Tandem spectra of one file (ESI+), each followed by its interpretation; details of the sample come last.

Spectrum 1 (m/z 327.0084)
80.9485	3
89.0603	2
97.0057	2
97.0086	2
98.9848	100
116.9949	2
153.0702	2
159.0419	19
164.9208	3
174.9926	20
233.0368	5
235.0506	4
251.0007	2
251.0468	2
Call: Tentative composition C9H19Cl3O4P+. The spectrum may be mixed. Elutes at 2.8 min. Energy setting: 27.5.

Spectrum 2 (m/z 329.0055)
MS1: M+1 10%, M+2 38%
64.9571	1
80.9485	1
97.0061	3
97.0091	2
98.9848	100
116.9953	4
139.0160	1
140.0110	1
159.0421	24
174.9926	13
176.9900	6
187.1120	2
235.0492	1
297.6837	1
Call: Tentative composition C9H19Cl3O4P+. The selected precursor is its M+2 isotope peak. Elutes at 2.8 min. Energy setting: 27.5.

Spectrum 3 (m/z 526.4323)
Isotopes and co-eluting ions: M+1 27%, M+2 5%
57.0707	13 C4H9+
69.0707	6 C5H9+
71.0864	7 C5H11+
80.9485	7
89.0604	93
97.0080	14
103.0396	7 C4H7O3+
128.9537	8
133.0863	100
149.1178	15 C7H17O3+
164.9209	9
177.1126	23
311.7535	6
327.2023	11 C14H31O8+ (C13H29N lost)
Call: Ion C27H60NO8+, likely [M+NH4]+ of C27H56O8; structure open. Class: Organooxygen compounds. Elutes at 2.8 min. Energy setting: 27.5.
Chance of each structure for C27H56O8 [M+NH4]+: CCCCCCCCCCCCCOCCOCCOCCOCCOCCOCCOCCO (0.27); CC(C)CCCCCCCCCCOCCOCCOCCOCCOCCOCCOCCO (0.07); CCCCCCCCCCCC(C)OCCOCCOCCOCCOCCOCCOCCO (in silico) (0.04); something else (0.62)

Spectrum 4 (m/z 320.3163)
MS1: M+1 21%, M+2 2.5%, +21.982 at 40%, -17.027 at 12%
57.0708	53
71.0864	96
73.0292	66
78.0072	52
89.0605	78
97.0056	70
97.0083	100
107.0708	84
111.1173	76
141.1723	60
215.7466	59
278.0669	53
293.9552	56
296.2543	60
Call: Tentative composition C18H42NO3+. This scan alone may not settle the call. Elutes at 2.8 min. Energy setting: 27.5.

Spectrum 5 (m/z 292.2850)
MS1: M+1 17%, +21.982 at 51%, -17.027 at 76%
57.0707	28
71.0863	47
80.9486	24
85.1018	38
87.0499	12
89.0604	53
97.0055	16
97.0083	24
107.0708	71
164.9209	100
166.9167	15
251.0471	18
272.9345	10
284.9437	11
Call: Ion C16H38NO3+, likely [M+NH4]+ of C16H34O3; structure open. Elutes at 2.8 min. Energy setting: 27.5.

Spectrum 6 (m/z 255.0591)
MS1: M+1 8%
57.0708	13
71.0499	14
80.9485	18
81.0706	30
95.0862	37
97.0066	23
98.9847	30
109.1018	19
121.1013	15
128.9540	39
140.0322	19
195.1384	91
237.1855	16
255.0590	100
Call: No formula scored well. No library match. Elutes at 2.9 min. Energy setting: 27.5.

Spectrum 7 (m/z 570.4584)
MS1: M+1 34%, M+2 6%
57.0708	10 C4H9+
71.0863	9 C5H11+
85.1020	12 C6H13+
89.0604	86 C4H9O2+
90.9773	11
97.0083	19
133.0862	100 C6H13O3+
149.1176	14 C7H17O3+
177.1127	27 C8H17O4+
184.0735	9
265.2209	8
306.8522	20
358.7557	8
446.9806	8
Call: Ion C29H64NO9+, likely [M+NH4]+ of C29H60O9; structure open. Class: Organooxygen compounds. Elutes at 2.9 min. Energy setting: 27.5.
Chance of each structure for C29H60O9 [M+NH4]+: CCCCCCCCCCCCCOCCOCCOCCOCCOCCOCCOCCOCCO (0.17); CCCCCCCCCCCC(C)OCCOCCOCCOCCOCCOCCOCCOCCO (0.10); CCCCCCCCCCOCCOCCOCCOCCOCCOCCOCCOCCOC(C)C (0.05); CC(C)CCCCCCCCCCOCCOCCOCCOCCOCCOCCOCCOCCO (0.03); something else (0.65)

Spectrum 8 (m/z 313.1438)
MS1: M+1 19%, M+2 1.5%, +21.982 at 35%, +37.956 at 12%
57.0708	2
59.0500	3
91.0549	100 C7H7+
97.0075	2
149.0237	28 C8H5O3+ (C11H16O lost)
159.0209	7
164.9210	1
191.0707	4
209.0814	7 C11H13O4+ (C8H8 lost)
215.0836	7
219.0789	1
245.1312	2
275.1413	3
Call: [M+H]+ of C19H20O4; probably Benzyl butyl phthalate, CCCCOC(=O)c1ccccc1C(=O)OCc1ccccc1 or a near isomer. Class: Benzene and substituted derivatives. Elutes at 2.9 min. Energy setting: 27.5.
Chance of each structure for C19H20O4 [M+H]+: Benzyl butyl phthalate, CCCCOC(=O)c1ccccc1C(=O)OCc1ccccc1 (0.83); something else (0.17)

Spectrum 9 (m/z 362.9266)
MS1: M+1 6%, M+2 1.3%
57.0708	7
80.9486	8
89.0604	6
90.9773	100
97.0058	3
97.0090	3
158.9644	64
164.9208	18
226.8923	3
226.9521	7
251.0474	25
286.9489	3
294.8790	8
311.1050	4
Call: Reads as salt cluster ion (C5H5O10Na6+). Elutes at 2.9 min. Energy setting: 27.5.

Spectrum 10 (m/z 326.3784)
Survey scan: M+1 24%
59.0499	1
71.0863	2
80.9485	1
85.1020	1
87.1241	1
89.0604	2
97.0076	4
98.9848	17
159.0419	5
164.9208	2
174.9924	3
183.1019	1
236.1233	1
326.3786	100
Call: Tentative composition C22H48N+. The call may need more than this one scan. Elutes at 2.9 min. Energy setting: 27.5.

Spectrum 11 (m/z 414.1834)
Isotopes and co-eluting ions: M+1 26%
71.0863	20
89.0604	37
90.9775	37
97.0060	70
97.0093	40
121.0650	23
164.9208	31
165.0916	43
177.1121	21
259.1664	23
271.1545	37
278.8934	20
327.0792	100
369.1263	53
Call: Precursor loses C2H7N to 369.1263. Fragments with one fitting formula: 165.0916 C10H13O2+, 121.0650 C8H9O+, 89.0604 C4H9O2+. Often a marker: 89.0604 (polyethylene glycol unit); isomers are possible. No formula scored well. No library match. Elutes at 2.9 min. Energy setting: 27.5.

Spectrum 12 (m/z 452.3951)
57.0708	17 C4H9+
89.0604	100
107.0708	15 C4H11O3+
117.0552	21 C5H9O3+
133.0862	52
145.1226	63 C8H17O2+
149.0237	13
149.1176	16 C7H17O3+
155.0705	56 C8H11O3+
163.1332	92 C8H19O3+
217.1073	29
239.1495	24 C10H23O6+
255.1599	17
317.1970	28
Call: Ion C24H54NO6+, likely [M+NH4]+ of C24H50O6; structure open. The spectrum may be mixed. Elutes at 2.9 min. Energy setting: 27.5.
Chance of each structure for C24H50O6 [M+NH4]+: CCCCCCCCCCCCCCOCCOCCOCCOCCOCCO (0.19); CCCCCCCCCCOCCOCCOCCOCCOCCOCCCC (0.09); something else (0.72)

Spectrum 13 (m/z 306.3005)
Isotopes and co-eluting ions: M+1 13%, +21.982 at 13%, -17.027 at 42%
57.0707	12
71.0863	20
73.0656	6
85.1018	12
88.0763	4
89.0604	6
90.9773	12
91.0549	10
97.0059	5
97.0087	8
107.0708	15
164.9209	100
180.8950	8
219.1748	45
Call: Ion C17H40NO3+, likely [M+NH4]+ of C17H36O3; structure open. Some main peaks are unassigned, so the spectrum may be mixed. Elutes at 2.9 min. Energy setting: 27.5.

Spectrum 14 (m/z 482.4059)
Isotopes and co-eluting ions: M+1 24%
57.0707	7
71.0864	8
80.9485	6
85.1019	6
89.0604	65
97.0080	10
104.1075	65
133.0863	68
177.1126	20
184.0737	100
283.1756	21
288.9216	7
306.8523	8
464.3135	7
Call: Fragments with one fitting formula: 133.0863 C6H13O3+, 104.1075 C5H14NO+, 89.0604 C4H9O2+. Often a marker: 133.0863 (polyethylene glycol unit), 104.1075 (choline), 89.0604 (polyethylene glycol unit); isomers are possible. No formula scored well. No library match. Elutes at 2.9 min. Energy setting: 27.5.

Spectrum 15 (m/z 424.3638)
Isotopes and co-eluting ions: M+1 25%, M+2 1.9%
89.0604	100
90.9773	30
97.0085	18
107.0708	6 C4H11O3+
133.0863	95
149.1176	16 C7H17O3+
151.0968	12 C6H15O4+
164.9209	15
177.1124	13
195.1231	10 C8H19O5+
220.9350	37
239.1493	61 C10H23O6+ (C12H27N lost)
288.9220	14
306.8524	15
Call: Tentatively Laureth-5, CCCCCCCCCCCCOCCOCCOCCOCCOCCO or a related isomer (C22H46O6, [M+NH4]+). Class: Organooxygen compounds. Elutes at 2.9 min. Energy setting: 27.5.
Chance of each structure for C22H46O6 [M+NH4]+: Laureth-5, CCCCCCCCCCCCOCCOCCOCCOCCOCCO (0.59); CCCCCCCCCCC(C)OCCOCCOCCOCCOCCO (0.11); something else (0.30)

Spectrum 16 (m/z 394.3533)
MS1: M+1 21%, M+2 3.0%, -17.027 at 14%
57.0707	11 C4H9+
65.8924	30
65.8944	41
71.0863	22 C5H11+
80.9486	11
89.0604	100
97.0087	12
107.0708	17 C4H11O3+
133.0862	68
149.1179	9 C7H17O3+
151.0969	11 C6H15O4+
164.9207	10
177.1124	13
195.1231	100 C8H19O5+ (C13H29N lost)
Call: Tentatively 2-[2-[2-(2-tridecoxyethoxy)ethoxy]ethoxy]ethanol, CCCCCCCCCCCCCOCCOCCOCCOCCO or a related isomer (C21H44O5, [M+NH4]+). Class: Organooxygen compounds. Elutes at 2.9 min. Energy setting: 27.5.
Chance of each structure for C21H44O5 [M+NH4]+: 2-[2-[2-(2-tridecoxyethoxy)ethoxy]ethoxy]ethanol, CCCCCCCCCCCCCOCCOCCOCCOCCO (0.26); CCCCCCCCCCCC(C)OCCOCCOCCOCCO (in silico) (0.04); something else (0.70)

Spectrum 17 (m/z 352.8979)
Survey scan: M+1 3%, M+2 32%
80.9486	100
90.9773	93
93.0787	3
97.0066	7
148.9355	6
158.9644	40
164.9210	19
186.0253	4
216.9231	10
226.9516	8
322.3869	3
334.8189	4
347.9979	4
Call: Likely inorganic or metal-containing ion. Elutes at 2.9 min. Energy setting: 27.5.

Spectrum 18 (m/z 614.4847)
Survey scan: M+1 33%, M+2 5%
66.0027	47
66.0047	56
71.0864	12 C5H11+
80.9486	12
85.1020	15 C6H13+
87.0448	25 C4H7O2+
89.0604	97 C4H9O2+
90.9773	13
97.0068	32
133.0863	100 C6H13O3+
177.1126	26 C8H17O4+
216.9234	42
226.9520	30
311.0920	12
Call: Ion C31H68NO10+, likely [M+NH4]+ of C31H64O10; structure open. Elutes at 2.9 min. Energy setting: 27.5.
Chance of each structure for C31H64O10 [M+NH4]+: CCCCCCCCCCCCCOCCOCCOCCOCCOCCOCCOCCOCCOCCO (0.21); something else (0.79)

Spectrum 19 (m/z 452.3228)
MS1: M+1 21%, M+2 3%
57.0708	10 C4H9+ (piece *CCCC)
89.0604	95 C4H9O2+
101.0967	10 C6H13O+ (piece *CCOCCCC)
107.0708	12 C4H11O3+
133.0861	44 C6H13O3+
145.1226	83 C8H17O2+ (piece *CCOCCOCCCC)
149.1174	18 C7H17O3+
155.0705	69 C8H11O3+
157.0863	13 C8H13O3+
163.1331	100 C8H19O3+ (piece *OCCOCCOCCCC)
173.0813	11 C8H13O4+
217.1074	30 C10H17O5+
239.1491	27 C10H23O6+
317.1966	44
Call: [M+NH4]+ of C22H42O8, probably Bis[2-(2-butoxyethoxy)ethyl] hexandioate, CCCCOCCOCCOC(=O)CCCCC(=O)OCCOCCOCCCC. Elutes at 3.0 min. Energy setting: 27.5.
Chance of each structure for C22H42O8 [M+NH4]+: Bis[2-(2-butoxyethoxy)ethyl] hexandioate, CCCCOCCOCCOC(=O)CCCCC(=O)OCCOCCOCCCC (0.71); something else (0.29)

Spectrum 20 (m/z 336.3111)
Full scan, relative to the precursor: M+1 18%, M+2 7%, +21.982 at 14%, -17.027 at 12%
57.0707	22 C4H9+
71.0863	23 C5H11+
80.9485	39
81.0705	20 C6H9+
82.9454	12
85.1017	20 C6H13+
89.0603	61
97.0066	33
97.0095	14
123.1175	20 C9H15+
133.0864	17
151.0968	100 C6H15O4+ (C12H27N lost)
164.9207	15
301.2888	13
Call: Tentatively Triethylene Glycol Monododecyl Ether, CCCCCCCCCCCCOCCOCCOCCO or a related isomer (C18H38O4, [M+NH4]+). Class: Organooxygen compounds. Elutes at 3.0 min. Energy setting: 27.5.
Chance of each structure for C18H38O4 [M+NH4]+: Triethylene Glycol Monododecyl Ether, CCCCCCCCCCCCOCCOCCOCCO (0.67); something else (0.33)

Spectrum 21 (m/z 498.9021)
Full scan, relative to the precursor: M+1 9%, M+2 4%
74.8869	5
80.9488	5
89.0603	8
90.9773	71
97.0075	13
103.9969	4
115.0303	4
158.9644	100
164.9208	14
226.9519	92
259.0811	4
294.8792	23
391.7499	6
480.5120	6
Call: Likely inorganic or metal-containing ion. Elutes at 3.0 min. Energy setting: 27.5.

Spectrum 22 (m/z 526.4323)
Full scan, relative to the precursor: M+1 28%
57.0707	11 C4H9+
71.0863	7 C5H11+
83.0464	5
85.1020	9 C6H13+
89.0604	86
97.0068	12
128.9538	11
133.0862	100
149.1174	13 C7H17O3+
177.1125	27
283.1747	6
322.8279	5
327.2021	14 C14H31O8+ (C13H29N lost)
505.5473	6
Call: Ion C27H60NO8+, likely [M+NH4]+ of C27H56O8; structure open. Class: Organooxygen compounds. Elutes at 3.0 min. Energy setting: 27.5.
Chance of each structure for C27H56O8 [M+NH4]+: CCCCCCCCCCCCCOCCOCCOCCOCCOCCOCCOCCO (0.27); CC(C)CCCCCCCCCCOCCOCCOCCOCCOCCOCCOCCO (0.07); CCCCCCCCCCCC(C)OCCOCCOCCOCCOCCOCCOCCO (in silico) (0.04); something else (0.62)

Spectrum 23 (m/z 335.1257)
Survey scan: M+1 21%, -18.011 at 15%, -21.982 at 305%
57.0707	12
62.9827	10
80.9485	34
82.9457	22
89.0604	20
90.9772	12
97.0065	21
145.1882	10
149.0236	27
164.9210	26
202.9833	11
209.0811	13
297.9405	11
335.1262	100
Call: Ion formula C19H20NaO4+; adduct and structure open. Another ion of the same compound would help confirm this. Elutes at 3.0 min. Energy setting: 27.5.

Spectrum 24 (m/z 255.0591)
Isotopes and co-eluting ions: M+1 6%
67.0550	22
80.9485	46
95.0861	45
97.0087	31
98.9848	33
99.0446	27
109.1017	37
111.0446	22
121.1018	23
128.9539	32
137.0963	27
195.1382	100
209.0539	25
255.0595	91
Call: Precursor loses CH2O2 to 209.0539. Fragments with one fitting formula: 99.0446 C5H7O2+. No formula scored well. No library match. Elutes at 3.0 min. Energy setting: 27.5.

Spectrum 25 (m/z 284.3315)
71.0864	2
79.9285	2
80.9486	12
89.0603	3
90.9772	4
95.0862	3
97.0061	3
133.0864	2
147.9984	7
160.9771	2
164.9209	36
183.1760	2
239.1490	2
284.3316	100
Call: No formula scored well. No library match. The spectrum may be mixed. Elutes at 3.0 min. Energy setting: 27.5.

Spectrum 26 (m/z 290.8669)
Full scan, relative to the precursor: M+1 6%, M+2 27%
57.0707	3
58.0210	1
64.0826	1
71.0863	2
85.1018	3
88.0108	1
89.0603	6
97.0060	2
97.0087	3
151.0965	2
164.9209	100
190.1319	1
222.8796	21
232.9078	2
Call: Likely inorganic or metal-containing ion. Elutes at 3.0 min. Energy setting: 27.5.

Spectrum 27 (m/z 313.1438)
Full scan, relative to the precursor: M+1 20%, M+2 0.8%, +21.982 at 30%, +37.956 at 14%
57.0707	3
59.0500	3
90.9773	1
91.0549	100 C7H7+
97.0070	2
149.0237	33 C8H5O3+ (C11H16O lost)
159.0209	6
164.9208	2
191.0705	5 C11H11O3+ (C8H10O lost)
209.0814	6 C11H13O4+ (C8H8 lost)
215.0835	7
245.1312	2
275.1419	2
Call: [M+H]+ of C19H20O4; probably Benzyl butyl phthalate, CCCCOC(=O)c1ccccc1C(=O)OCc1ccccc1 or a near isomer. Class: Benzene and substituted derivatives. Elutes at 3.0 min. Energy setting: 27.5.
Chance of each structure for C19H20O4 [M+H]+: Benzyl butyl phthalate, CCCCOC(=O)c1ccccc1C(=O)OCc1ccccc1 (0.83); something else (0.17)

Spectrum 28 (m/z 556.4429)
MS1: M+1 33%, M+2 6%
57.0708	17 C4H9+
71.0864	19 C5H11+
80.9486	29
85.1020	13 C6H13+
89.0604	100 C4H9O2+
90.9773	40
97.0055	13
97.0088	24
133.0863	94 C6H13O3+
149.1176	18 C7H17O3+
158.9646	35
177.1126	17 C8H17O4+
216.9229	43
226.9518	53
Call: [M+NH4]+ of C28H58O9; probably Octaethylene glycol monododecyl ether, CCCCCCCCCCCCOCCOCCOCCOCCOCCOCCOCCOCCO or a near isomer. Class: Organooxygen compounds. Elutes at 3.0 min. Energy setting: 27.5.
Chance of each structure for C28H58O9 [M+NH4]+: Octaethylene glycol monododecyl ether, CCCCCCCCCCCCOCCOCCOCCOCCOCCOCCOCCOCCO (0.75); something else (0.25)

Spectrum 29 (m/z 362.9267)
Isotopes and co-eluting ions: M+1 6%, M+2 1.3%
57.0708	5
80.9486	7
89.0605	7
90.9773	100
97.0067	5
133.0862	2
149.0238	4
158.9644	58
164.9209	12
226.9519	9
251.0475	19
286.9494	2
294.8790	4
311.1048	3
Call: Reads as salt cluster ion (C5H5O10Na6+). Elutes at 3.1 min. Energy setting: 27.5.

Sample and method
Sample origin: Homo sapiens
Acquired on: Thermo Q Exactive Orbitrap
Preparation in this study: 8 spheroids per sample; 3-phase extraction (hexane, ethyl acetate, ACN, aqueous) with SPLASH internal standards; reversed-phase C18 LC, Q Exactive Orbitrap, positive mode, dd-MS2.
Sample: time: day 12; strain: TERT-hWA; extract: ACN phase; material: Adipocyte spheroids; method: ACN phase; reversed phase C18; positive mode; treatment: adipogenic differentiation cocktail
Project: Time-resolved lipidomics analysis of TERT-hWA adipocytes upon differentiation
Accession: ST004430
